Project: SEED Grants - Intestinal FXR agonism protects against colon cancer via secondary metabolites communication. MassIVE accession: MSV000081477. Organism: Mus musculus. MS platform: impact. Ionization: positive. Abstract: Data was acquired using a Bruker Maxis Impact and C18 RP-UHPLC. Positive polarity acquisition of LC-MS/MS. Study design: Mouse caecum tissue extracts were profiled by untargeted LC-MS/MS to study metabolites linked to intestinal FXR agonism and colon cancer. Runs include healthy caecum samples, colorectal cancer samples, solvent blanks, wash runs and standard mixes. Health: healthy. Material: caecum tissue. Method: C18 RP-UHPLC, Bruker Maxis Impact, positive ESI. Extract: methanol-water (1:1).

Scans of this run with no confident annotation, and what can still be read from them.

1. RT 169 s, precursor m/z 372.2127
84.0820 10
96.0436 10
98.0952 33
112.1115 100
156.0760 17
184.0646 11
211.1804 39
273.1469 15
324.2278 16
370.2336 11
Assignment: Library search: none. No confident formula. Small ions: 156.0760 C6H10N3O2+, 112.1115 C7H14N+.

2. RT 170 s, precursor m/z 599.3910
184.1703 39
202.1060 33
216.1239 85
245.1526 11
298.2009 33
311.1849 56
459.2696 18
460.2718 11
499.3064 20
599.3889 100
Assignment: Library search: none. No confident formula.

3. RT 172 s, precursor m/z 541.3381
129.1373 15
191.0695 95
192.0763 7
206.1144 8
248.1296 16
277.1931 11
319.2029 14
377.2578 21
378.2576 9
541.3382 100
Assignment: Likely formula C30H44N4O5 ([M+H]+, ion C30H45N4O5+). Estimated probability 0.85.
Annotated peaks: 191.0695 = C11H11O3+; 192.0763 = C9H10N3O2+; 248.1296 = C17H16N2+•; 319.2029 = C21H25N3+•; 377.2578 = C25H33N2O+ (loss of C5H12N2O4); 541.3382 = precursor

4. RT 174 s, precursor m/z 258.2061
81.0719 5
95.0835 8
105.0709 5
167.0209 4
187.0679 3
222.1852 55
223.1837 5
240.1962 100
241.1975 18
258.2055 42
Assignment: Likely formula C14H27NO3 ([M+H]+, ion C14H28NO3+). This scan alone may not settle the call. Estimated probability 0.73.
Annotated peaks: 222.1852 = C14H24NO+ (loss of 2 H2O); 240.1962 = C14H26NO2+ (loss of H2O); 258.2055 = precursor

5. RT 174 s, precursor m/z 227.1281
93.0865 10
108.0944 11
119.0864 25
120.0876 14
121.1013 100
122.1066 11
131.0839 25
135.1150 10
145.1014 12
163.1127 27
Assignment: Ion formula C12H19O4+; adduct and structure open.

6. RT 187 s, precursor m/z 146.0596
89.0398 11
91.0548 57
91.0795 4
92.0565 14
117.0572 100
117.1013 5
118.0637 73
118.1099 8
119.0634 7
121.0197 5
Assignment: Ion formula C9H8NO+; adduct and structure open. This scan alone may not settle the call. Estimated probability 0.98.
Annotated peaks: 91.0548 = C7H7+ (loss of C2HNO); 117.0572 = C8H7N+•

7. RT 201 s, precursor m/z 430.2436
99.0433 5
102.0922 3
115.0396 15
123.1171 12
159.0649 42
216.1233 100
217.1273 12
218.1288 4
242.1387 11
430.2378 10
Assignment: [M+H]+ of C21H35NO8, probably COC(=O)CCC(=O)OCCN1C(C)(C)CC(OC(=O)CCC(=O)OC)CC1(C)C. Class: Carboxylic acids and derivatives. Estimated probability 0.77.
Annotated peaks: 99.0433 = C5H7O2+; 115.0396 = C5H7O3+ (*C(=O)CCC(=O)OC); 123.1171 = C9H15+; 159.0649 = C7H11O4+ (*CCOC(=O)CCC(=O)OC); 216.1233 = C10H18NO4+; 242.1387 = C12H20NO4+ (loss of C9H16O4); 430.2378 = precursor
Candidates for C21H35NO8 [M+H]+, with the chance of each: COC(=O)CCC(=O)OCCN1C(C)(C)CC(OC(=O)CCC(=O)OC)CC1(C)C: 0.77; something else: 0.23

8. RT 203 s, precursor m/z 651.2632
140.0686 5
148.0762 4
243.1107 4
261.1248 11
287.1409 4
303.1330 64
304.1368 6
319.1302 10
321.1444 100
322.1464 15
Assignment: Ion formula probably C33H39N4O10+. Estimated probability 0.64.
Annotated peaks: 148.0762 = C9H10NO+; 261.1248 = C17H15N3+•; 303.1330 = C16H19N2O4+; 319.1302 = C19H17N3O2+•; 321.1444 = C16H21N2O5+

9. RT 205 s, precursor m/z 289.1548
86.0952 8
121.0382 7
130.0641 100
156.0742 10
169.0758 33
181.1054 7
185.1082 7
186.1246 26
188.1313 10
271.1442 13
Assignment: Likely formula C16H20N2O3 ([M+H]+, ion C16H21N2O3+). Estimated probability 0.82.
Annotated peaks: 130.0641 = C9H8N+ (loss of C7H13NO3); 169.0758 = C11H9N2+ (loss of C5H12O3); 188.1313 = C12H16N2+•; 271.1442 = C16H19N2O2+ (loss of H2O)
Candidates for C16H20N2O3 [M+H]+, with the chance of each: Indole-3-acetyl-L-leucine, CC(C)CC(NC(=O)Cc1c[nH]c2ccccc12)C(=O)O: 0.04; 2-[(2-indol-1-ylacetyl)amino]-3-methylpentanoic acid, CCC(C)C(NC(=O)Cn1ccc2ccccc21)C(=O)O: 0.04; Indole-3-acetyl-L-isoleucine, CCC(C)C(NC(=O)Cc1c[nH]c2ccccc12)C(=O)O: 0.03; something else: 0.89

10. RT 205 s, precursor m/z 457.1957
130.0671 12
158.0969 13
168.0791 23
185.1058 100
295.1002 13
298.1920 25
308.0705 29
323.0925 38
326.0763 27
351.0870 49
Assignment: Ion formula probably C24H29N2O7+. This scan alone may not settle the call.

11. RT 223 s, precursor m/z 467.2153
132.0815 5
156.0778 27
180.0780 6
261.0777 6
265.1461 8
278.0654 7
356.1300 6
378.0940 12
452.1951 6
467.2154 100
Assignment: Tentatively JBIR-94, COc1cc(CCC(=O)NCCCCNC(=O)CCc2ccc(O)c(OC)c2)ccc1O (C24H32N2O6, [M+Na]+). This ion alone may not settle the call. Estimated probability 0.55.
Annotated peaks: 132.0815 = C9H10N+; 156.0778 = C9H11NNa+; 180.0780 = C11H11NNa+; 265.1461 = C18H19NO+•; 278.0654 = C13H12NO6+ (loss of C11H20NNa); 467.2154 = precursor

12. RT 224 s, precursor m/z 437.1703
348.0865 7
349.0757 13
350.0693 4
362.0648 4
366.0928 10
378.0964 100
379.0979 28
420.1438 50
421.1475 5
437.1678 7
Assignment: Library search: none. Candidate ion formulas, none certain: C16H29N4O8S+, score 0.24. Neutral losses: NH3 to 420.1438, C3H9N to 378.0964.

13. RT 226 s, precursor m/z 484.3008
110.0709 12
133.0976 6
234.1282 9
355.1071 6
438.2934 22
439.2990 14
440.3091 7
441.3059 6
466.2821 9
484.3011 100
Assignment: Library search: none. No confident formula. Neutral losses: CO2 to 440.3091, CH2O2 to 438.2934. Small ions: 110.0709 C5H8N3+. Possible markers: 110.0709 (histidine immonium).

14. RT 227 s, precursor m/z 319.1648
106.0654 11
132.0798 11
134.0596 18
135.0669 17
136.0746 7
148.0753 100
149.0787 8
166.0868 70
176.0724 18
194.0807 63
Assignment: Likely formula C17H22N2O4 ([M+H]+, ion C17H23N2O4+). Estimated probability 0.84.
Annotated peaks: 106.0654 = C7H8N+; 132.0798 = C9H10N+ (loss of C8H13NO4); 134.0596 = C8H8NO+ (loss of C9H15NO3); 135.0669 = C8H9NO+•; 136.0746 = C8H10NO+ (loss of C9H13NO3); 148.0753 = C9H10NO+ (loss of C8H13NO3); 166.0868 = C9H12NO2+ (loss of C8H11NO2); 194.0807 = C10H12NO3+ (loss of C7H11NO)

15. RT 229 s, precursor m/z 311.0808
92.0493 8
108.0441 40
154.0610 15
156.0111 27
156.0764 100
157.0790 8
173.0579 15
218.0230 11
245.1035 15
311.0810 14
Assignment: [M+H]+ of C12H14N4O4S, probably Sulfadimethoxine, COc1cc(NS(=O)(=O)c2ccc(N)cc2)nc(OC)n1. Estimated probability 0.78.
Annotated peaks: 92.0493 = C6H6N+ (*c1ccc(N)cc1); 108.0441 = C6H6NO+; 154.0610 = C6H8N3O2+ (*Nc1cc(OC)nc(OC)n1); 156.0111 = C6H6NO2S+ (*S(=O)(=O)c1ccc(N)cc1); 156.0764 = C6H10N3O2+ (*Nc1cc(OC)nc(OC)n1); 173.0579 = C9H7N3O+•; 218.0230 = C6H8N3O4S+ (*S(=O)(=O)Nc1cc(OC)nc(OC)n1); 245.1035 = C12H13N4O2+ (loss of H2O2S); 311.0810 = precursor
Candidates for C12H14N4O4S [M+H]+, with the chance of each: Sulfadimethoxine, COc1cc(NS(=O)(=O)c2ccc(N)cc2)nc(OC)n1: 0.78; sulphamoprine, COc1cc(OC)nc(NS(=O)(=O)c2ccc(N)cc2)n1: 0.09; Sulfadoxine, COc1ncnc(NS(=O)(=O)c2ccc(N)cc2)c1OC: 0.05; something else: 0.08

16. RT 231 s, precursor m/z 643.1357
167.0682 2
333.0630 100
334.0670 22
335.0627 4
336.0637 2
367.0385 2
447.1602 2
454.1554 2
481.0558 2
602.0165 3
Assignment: Ion formula probably C24H28N8NaO8S2+. Estimated probability 0.79.

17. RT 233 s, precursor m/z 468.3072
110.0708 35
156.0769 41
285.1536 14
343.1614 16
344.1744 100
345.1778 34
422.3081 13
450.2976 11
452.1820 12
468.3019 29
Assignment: Ion formula probably C24H42N3O6+. This scan alone may not settle the call. Much of the strong signal is not assigned to this ion.

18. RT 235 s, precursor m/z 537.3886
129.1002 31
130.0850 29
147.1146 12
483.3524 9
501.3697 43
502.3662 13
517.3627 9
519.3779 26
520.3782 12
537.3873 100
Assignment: Ion formula C30H53N2O6+; adduct and structure open.

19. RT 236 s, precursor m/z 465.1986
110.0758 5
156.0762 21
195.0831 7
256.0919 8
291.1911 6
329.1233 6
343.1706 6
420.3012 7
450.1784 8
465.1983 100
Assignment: Ion formula probably C24H30N2NaO6+. This ion alone may not settle the call.

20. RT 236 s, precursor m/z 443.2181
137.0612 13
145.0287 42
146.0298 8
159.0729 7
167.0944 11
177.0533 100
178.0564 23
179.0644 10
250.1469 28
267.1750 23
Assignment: Ion formula probably C24H31N2O6+.

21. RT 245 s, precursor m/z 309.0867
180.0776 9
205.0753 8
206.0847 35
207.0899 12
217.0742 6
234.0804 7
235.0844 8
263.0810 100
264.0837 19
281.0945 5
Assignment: Likely formula C17H12N2O4 ([M+H]+, ion C17H13N2O4+). This scan alone may not settle the call. Estimated probability 0.87.
Annotated peaks: 205.0753 = C14H9N2+ (loss of C3H4O4); 263.0810 = C16H11N2O2+ (loss of CH2O2)
Candidates for C17H12N2O4 [M+H]+, with the chance of each: Flazin, O=C(O)c1cc2c([nH]c3ccccc32)c(-c2ccc(CO)o2)n1: 0.38; Chaetominedione, O=c1[nH]c(O)c2cc3ccccc3nc2c1-c1ccc(CO)o1: 0.07; something else: 0.55

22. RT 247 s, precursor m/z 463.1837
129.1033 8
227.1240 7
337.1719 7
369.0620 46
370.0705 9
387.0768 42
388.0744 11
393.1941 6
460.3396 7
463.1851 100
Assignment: Ion formula C24H28N2NaO6+; adduct and structure open. This ion alone may not settle the call.

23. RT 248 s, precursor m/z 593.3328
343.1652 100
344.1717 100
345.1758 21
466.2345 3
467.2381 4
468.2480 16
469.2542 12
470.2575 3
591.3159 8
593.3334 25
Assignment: Likely formula C33H44N4O6 ([M+H]+, ion C33H45N4O6+). Estimated probability 0.88.
Annotated peaks: 343.1652 = C19H23N2O4+; 344.1717 = C19H24N2O4+•; 468.2480 = C26H34N3O5+ (loss of C7H11NO); 593.3334 = precursor
Candidates for C33H44N4O6 [M+H]+, with the chance of each: CCC1=C(C)C(=O)NC1CC1=NC(=Cc2[nH]c(CC3NC(=O)C(CC)C3C)c(C)c2CCC(=O)O)C(CCC(=O)O)=C1C (in silico): 0.12; CCC=C(C)C(Cc1[nH]c(C=C2N=C(CC3NC(=O)C(C)=C3CC)C(C)=C2CCC(=O)O)c(CCC(=O)O)c1C)NC=O: 0.04; something else: 0.84

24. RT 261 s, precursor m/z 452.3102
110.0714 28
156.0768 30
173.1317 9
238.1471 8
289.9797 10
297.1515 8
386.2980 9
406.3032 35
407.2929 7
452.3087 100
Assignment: Ion formula C24H42N3O5+; adduct and structure open. This scan alone may not settle the call.

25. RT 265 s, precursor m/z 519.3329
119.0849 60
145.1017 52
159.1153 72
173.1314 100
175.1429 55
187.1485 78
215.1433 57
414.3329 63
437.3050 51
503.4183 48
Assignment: Ion formula probably C30H47O7+.

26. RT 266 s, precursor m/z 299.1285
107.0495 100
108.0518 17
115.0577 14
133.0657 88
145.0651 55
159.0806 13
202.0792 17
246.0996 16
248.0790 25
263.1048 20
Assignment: Ion formula C18H19O4+; adduct and structure open. This scan alone may not settle the call.

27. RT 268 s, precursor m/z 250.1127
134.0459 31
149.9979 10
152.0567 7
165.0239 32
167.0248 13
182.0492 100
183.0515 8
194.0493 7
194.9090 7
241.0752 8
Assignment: Ion formula probably C11H16N5S+. This scan alone may not settle the call. Estimated probability 0.70.
Annotated peaks: 134.0459 = C5H4N5+ (loss of C6H12S); 167.0248 = C5H5N5S+•; 182.0492 = C6H8N5S+ (loss of C5H8); 194.0493 = C7H8N5S+ (loss of C4H8)
Candidates for C11H15N5S [M+H]+, with the chance of each: N-(3-methylbut-2-enyl)-2-methylsulfanyl-7H-purin-6-amine, CSc1nc(NCC=C(C)C)c2[nH]cnc2n1: 0.26; something else: 0.74

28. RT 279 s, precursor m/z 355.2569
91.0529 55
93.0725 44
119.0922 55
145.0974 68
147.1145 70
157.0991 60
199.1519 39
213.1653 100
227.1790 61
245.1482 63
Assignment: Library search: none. No confident formula. Small ions: 145.0974 C6H13N2O2+.

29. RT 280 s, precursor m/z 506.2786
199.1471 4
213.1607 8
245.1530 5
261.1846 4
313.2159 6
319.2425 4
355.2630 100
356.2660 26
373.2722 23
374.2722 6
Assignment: Ion formula C24H44NO8S+; adduct and structure open. This scan alone may not settle the call.

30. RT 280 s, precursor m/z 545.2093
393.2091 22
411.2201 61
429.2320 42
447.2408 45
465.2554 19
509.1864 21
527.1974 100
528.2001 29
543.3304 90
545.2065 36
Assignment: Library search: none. No confident formula. Neutral losses: H2O to 527.1974, 2 H2O to 509.1864.

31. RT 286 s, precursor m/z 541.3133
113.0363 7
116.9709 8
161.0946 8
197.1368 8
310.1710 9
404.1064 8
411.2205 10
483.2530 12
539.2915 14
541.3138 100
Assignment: Ion formula probably C30H46NaO7+. This ion alone may not settle the call.

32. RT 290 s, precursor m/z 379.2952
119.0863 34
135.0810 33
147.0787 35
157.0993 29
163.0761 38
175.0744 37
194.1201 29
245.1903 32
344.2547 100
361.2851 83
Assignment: Ion formula probably C22H39N2O3+.

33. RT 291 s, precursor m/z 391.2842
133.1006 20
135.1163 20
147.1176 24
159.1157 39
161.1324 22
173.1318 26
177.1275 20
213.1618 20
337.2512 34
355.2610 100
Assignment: Likely formula C24H38O4 ([M+H]+, ion C24H39O4+). Estimated probability 0.78.
Annotated peaks: 133.1006 = C10H13+; 135.1163 = C10H15+; 147.1176 = C11H15+; 159.1157 = C12H15+; 161.1324 = C12H17+; 173.1318 = C13H17+; 177.1275 = C12H17O+; 337.2512 = C24H33O+ (loss of 3 H2O)
Candidates, with the chance of each: CC(CCC(=O)O)C1CCC2C3CC(=O)C4CC(O)CCC4(C)C3CCC12C as [M+H]+: 0.16; 3beta,7beta-Dihydroxychol-5-en-24-oic Acid, CC(CCC(=O)O)C1CCC2C3C(O)C=C4CC(O)CCC4(C)C3CCC12C as [M+H]+: 0.06; Muricholic acid, CC(CCC(=O)O)C1CCC2C3C(O)C(O)C4CC(O)CCC4(C)C3CCC12C as [M+H-H2O]+: 0.04; 12alpha-hydroxy-3-oxo-5beta-cholan-24-oate, CC(CCC(=O)O)C1CCC2C3CCC4CC(=O)CCC4(C)C3CC(O)C12C as [M+H]+: 0.04; something else: 0.70

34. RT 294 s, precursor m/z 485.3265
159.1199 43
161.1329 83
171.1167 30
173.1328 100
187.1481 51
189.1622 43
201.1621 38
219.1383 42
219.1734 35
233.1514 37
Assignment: Likely formula C30H44O5 ([M+H]+, ion C30H45O5+).
